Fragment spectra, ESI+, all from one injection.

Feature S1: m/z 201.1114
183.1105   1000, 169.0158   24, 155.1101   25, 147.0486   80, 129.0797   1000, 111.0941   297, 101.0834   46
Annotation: Ion formula probably C10H17O4+. A better scan would help confirm this. Some main peaks are unassigned, so the spectrum may be mixed. It comes off at 5.4 min.

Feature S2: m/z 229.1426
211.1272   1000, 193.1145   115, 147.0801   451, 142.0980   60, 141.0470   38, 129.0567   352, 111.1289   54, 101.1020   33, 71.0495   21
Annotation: Likely formula C12H20O4 ([M+H]+, ion C12H21O4+). Some main peaks are unassigned, so the spectrum may be mixed. It comes off at 6.4 min.

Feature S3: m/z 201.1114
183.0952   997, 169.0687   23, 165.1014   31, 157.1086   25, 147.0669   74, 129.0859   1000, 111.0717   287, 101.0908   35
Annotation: Ion formula probably C10H17O4+. A better scan would help confirm this. Some main peaks are unassigned, so the spectrum may be mixed. It comes off at 6.4 min.

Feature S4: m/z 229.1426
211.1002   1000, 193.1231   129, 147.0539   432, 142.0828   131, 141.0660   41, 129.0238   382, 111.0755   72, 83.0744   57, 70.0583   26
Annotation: Ion formula C12H21O4+; adduct and structure open. A better scan would help confirm this. Some main peaks are unassigned, so the spectrum may be mixed. It comes off at 5.4 min.

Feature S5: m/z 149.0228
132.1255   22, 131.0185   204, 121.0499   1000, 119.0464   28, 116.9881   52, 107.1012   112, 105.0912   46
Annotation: Ion formula probably C8H5O3+. A better scan would help confirm this. Some main peaks are unassigned, so the spectrum may be mixed. It comes off at 6.3 min.

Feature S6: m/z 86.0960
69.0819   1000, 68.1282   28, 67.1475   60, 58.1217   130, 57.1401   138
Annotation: Ion formula probably C5H12N+. A better scan would help confirm this. Some main peaks are unassigned, so the spectrum may be mixed. It comes off at 5.2 min.

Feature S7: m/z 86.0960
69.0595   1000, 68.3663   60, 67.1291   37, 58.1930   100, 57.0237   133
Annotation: Ion formula C5H12N+; adduct and structure open. A better scan would help confirm this. Some main peaks are unassigned, so the spectrum may be mixed. It comes off at 5.2 min.

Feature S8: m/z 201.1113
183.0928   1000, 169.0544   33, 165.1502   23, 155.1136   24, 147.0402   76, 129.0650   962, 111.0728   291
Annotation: Ion formula probably C10H17O4+. A better scan would help confirm this. Some main peaks are unassigned, so the spectrum may be mixed. It comes off at 6.8 min.

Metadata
Organism: Homo sapiens
Instrument: LTQ Orbitrap Velos (Thermo Scientific)
Run details: material: maternal plasma
Dataset: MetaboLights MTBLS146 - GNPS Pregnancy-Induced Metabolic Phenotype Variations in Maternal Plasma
